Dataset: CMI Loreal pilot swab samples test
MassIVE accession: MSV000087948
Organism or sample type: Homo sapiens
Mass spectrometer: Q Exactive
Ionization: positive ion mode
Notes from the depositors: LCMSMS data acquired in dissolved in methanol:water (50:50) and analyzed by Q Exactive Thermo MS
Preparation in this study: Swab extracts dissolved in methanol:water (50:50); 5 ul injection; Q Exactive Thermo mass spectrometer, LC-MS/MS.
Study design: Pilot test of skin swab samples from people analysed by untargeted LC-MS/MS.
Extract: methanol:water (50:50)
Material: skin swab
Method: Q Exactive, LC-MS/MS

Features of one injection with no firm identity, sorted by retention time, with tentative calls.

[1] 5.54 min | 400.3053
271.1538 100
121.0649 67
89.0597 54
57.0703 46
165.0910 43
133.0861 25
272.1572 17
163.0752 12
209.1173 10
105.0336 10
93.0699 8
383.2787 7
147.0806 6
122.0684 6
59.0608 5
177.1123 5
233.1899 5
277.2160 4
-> Likely Triton X-45(n=4), CC(C)(C)CC(C)(C)c1ccc(OCCOCCOCCOCCO)cc1 (C22H38O5, [M+NH4]+). Likely class: Benzene and substituted derivatives.
Assigned peaks: 383.2787: C22H39O5+ loss of NH3 | 271.1538: C14H23O5+ (*c1ccc(OCCOCCOCCOCCO)cc1) | 209.1173: C12H17O3+ | 165.0910: C10H13O2+ | 163.0752: C10H11O2+ | 147.0806: C10H11O+ | 121.0649: C8H9O+ | 105.0336: C7H5O+ | 93.0699: C7H9+ | 57.0703: C4H9+ (*C(C)(C)C)
Structure candidates for C22H38O5 [M+NH4]+, most likely first: Triton X-45(n=4), CC(C)(C)CC(C)(C)c1ccc(OCCOCCOCCOCCO)cc1 0.78 | something else 0.22

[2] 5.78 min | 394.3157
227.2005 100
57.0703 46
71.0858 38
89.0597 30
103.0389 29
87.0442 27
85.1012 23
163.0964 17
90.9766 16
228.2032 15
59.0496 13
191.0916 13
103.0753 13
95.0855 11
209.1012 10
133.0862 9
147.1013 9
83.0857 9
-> Likely formula C20H40O6 ([M+NH4]+, ion C20H44NO6+).
Assigned peaks: 209.1012: C8H17O6+ | 191.0916: C8H15O5+ | 163.0964: C7H15O4+ | 147.1013: C7H15O3+ | 133.0862: C6H13O3+ | 103.0753: C5H11O2+ | 103.0389: C4H7O3+ | 95.0855: C7H11+ | 89.0597: C4H9O2+ | 87.0442: C4H7O2+ | 85.1012: C6H13+ | 83.0857: C6H11+ | 71.0858: C5H11+ | 59.0496: C3H7O+ | 57.0703: C4H9+
Structure candidates for C20H40O6 [M+NH4]+, most likely first: 2-[2-[2-(2-hydroxyethoxy)ethoxy]ethoxy]ethyl dodecanoate, CCCCCCCCCCCC(=O)OCCOCCOCCOCCO 0.48 | something else 0.52

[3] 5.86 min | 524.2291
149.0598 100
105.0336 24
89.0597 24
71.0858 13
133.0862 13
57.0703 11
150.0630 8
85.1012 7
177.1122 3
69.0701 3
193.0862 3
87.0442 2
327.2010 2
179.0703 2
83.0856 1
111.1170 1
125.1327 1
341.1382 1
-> Candidate ion formulas, none certain: C29H34NO8+ (94% of fragment height). Low-mass fragments fit 133.0862 C6H13O3+, 89.0597 C4H9O2+, 85.1012 C6H13+, 71.0858 C5H11+, 57.0703 C4H9+.

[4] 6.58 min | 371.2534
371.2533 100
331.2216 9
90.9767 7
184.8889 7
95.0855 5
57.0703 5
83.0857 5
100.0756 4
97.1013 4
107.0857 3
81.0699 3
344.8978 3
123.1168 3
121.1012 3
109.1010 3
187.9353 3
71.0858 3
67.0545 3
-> Low-mass fragments fit 123.1168 C9H15+, 121.1012 C9H13+, 109.1010 C8H13+, 107.0857 C8H11+, 100.0756 C5H10NO+, 97.1013 C7H13+, 95.0855 C7H11+, 83.0857 C6H11+, 81.0699 C6H9+, 71.0858 C5H11+, 67.0545 C5H7+, 57.0703 C4H9+.

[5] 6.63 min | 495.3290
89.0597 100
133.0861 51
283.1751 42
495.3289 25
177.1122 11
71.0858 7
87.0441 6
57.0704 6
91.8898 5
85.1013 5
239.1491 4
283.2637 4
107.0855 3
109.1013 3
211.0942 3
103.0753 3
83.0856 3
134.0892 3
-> Tentative composition C26H48NaO7+.
Assigned peaks: 495.3289: C26H48NaO7+ precursor | 283.2637: C18H35O2+ | 283.1751: C12H27O7+ | 239.1491: C10H23O6+ | 87.0441: C4H7O2+ | 85.1013: C6H13+ | 71.0858: C5H11+ | 57.0704: C4H9+

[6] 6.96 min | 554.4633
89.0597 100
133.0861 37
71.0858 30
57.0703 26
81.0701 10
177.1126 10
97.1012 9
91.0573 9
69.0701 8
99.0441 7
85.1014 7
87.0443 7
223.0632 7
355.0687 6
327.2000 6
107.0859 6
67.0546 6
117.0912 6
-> [M+NH4]+ of C29H60O8; a weak lead is CCCCCCCCCCCCCCCOCCOCCOCCOCCOCCOCCOCCO or something close to it. Likely class: Organooxygen compounds.
Assigned peaks: 117.0912: C6H13O2+ | 107.0859: C8H11+ | 99.0441: C5H7O2+ | 97.1012: C7H13+ | 87.0443: C4H7O2+ | 85.1014: C6H13+ | 81.0701: C6H9+ | 71.0858: C5H11+ | 69.0701: C5H9+ | 67.0546: C5H7+ | 57.0703: C4H9+
Structure candidates for C29H60O8 [M+NH4]+, most likely first: CCCCCCCCCCCCCCCOCCOCCOCCOCCOCCOCCOCCO 0.38 | something else 0.62

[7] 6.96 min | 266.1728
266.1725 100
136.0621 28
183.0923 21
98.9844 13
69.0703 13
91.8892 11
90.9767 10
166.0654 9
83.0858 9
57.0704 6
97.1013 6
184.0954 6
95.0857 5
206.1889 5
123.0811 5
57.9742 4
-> Composition C13H25NNaO3+; not identified further. Another ion of the same compound would help confirm this.

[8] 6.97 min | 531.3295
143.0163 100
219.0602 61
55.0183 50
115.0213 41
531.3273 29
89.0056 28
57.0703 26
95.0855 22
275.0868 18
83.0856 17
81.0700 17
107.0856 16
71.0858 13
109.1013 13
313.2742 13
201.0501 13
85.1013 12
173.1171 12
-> Low-mass fragments fit 173.1171 C9H17O3+, 109.1013 C8H13+, 107.0856 C8H11+, 95.0855 C7H11+, 85.1013 C6H13+, 83.0856 C6H11+, 81.0700 C6H9+, 71.0858 C5H11+, 57.0703 C4H9+, 55.0183 C3H3O+.

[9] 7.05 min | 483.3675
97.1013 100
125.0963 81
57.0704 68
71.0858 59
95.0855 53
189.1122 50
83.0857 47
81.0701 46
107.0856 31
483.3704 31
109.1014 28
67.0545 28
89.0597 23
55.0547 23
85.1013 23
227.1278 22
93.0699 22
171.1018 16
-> Candidate ion formulas, none certain: C28H51O6+ (100% of fragment height). Top candidate: [M+H]+ of C28H50O6. Assuming C28H51O6+: main product ions: 227.1278 C12H19O4+, 189.1122 C9H17O4+, 171.1018 C9H15O3+, 125.0963 C8H13O+, 109.1014 C8H13+, 107.0856 C8H11+, 97.1013 C7H13+, 95.0855 C7H11+, 93.0699 C7H9+, 85.1013 C6H13+, 83.0857 C6H11+, 81.0701 C6H9+, 71.0858 C5H11+, 67.0545 C5H7+, 57.0704 C4H9+, 55.0547 C4H7+.

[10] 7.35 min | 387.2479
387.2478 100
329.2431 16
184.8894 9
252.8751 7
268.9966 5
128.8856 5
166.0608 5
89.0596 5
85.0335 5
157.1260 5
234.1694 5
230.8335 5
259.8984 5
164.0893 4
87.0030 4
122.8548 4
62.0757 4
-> Low-mass fragments fit 166.0608 C7H8N3O2+, 89.0596 C4H9O2+.

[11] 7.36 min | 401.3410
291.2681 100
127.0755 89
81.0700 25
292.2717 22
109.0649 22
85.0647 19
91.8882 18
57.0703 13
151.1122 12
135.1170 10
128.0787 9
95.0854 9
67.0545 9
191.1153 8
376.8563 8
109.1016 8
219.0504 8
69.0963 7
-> Tentative composition C27H45O2+.
Assigned peaks: 291.2681: C20H35O+ | 151.1122: C10H15O+ | 135.1170: C10H15+ | 127.0755: C7H11O2+ | 109.1016: C8H13+ | 109.0649: C7H9O+ | 95.0854: C7H11+ | 85.0647: C5H9O+ | 81.0700: C6H9+ | 67.0545: C5H7+ | 57.0703: C4H9+

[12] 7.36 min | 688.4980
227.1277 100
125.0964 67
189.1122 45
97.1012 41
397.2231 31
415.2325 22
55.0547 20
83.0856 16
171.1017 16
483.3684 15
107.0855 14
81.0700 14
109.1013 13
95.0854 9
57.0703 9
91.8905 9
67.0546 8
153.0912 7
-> Tentative composition C37H70NO10+.
Assigned peaks: 483.3684: C28H51O6+ | 415.2325: C21H35O8+ | 227.1277: C12H19O4+ | 189.1122: C9H17O4+ | 171.1017: C9H15O3+ | 153.0912: C9H13O2+ | 125.0964: C8H13O+ | 109.1013: C8H13+ | 107.0855: C8H11+ | 97.1012: C7H13+ | 95.0854: C7H11+ | 83.0856: C6H11+ | 81.0700: C6H9+ | 67.0546: C5H7+ | 57.0703: C4H9+ | 55.0547: C4H7+

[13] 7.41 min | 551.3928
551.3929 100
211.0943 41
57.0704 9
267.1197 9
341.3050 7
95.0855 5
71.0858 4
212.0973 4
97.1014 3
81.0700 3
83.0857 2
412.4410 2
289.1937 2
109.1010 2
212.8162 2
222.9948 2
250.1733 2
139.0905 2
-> Tentative composition C30H56NaO7+.
Assigned peaks: 551.3929: C30H56NaO7+ precursor | 341.3050: C21H41O3+ | 267.1197: C12H20NaO5+ | 211.0943: C9H16NaO4+ | 109.1010: C8H13+ | 97.1014: C7H13+ | 95.0855: C7H11+ | 83.0857: C6H11+ | 81.0700: C6H9+ | 71.0858: C5H11+ | 57.0704: C4H9+

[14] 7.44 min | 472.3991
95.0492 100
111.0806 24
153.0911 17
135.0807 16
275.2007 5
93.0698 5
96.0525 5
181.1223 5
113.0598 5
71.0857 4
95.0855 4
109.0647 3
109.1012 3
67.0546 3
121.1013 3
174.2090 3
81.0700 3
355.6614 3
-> Composition C27H54NO5+; not identified further. Likely class: Fatty Acyls. A better scan would help confirm this.
Assigned peaks: 181.1223: C11H17O2+ | 153.0911: C9H13O2+ | 135.0807: C9H11O+ | 113.0598: C6H9O2+ | 111.0806: C7H11O+ | 95.0492: C6H7O+ | 93.0698: C7H9+ | 71.0857: C5H11+

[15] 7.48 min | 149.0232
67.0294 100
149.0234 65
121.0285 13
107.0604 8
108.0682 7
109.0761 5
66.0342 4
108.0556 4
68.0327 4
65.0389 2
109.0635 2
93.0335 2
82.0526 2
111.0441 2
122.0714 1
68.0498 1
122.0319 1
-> Composition C8H5O3+; not identified further. Possibly formed in the source. Some main peaks are unassigned, so the spectrum may be mixed.
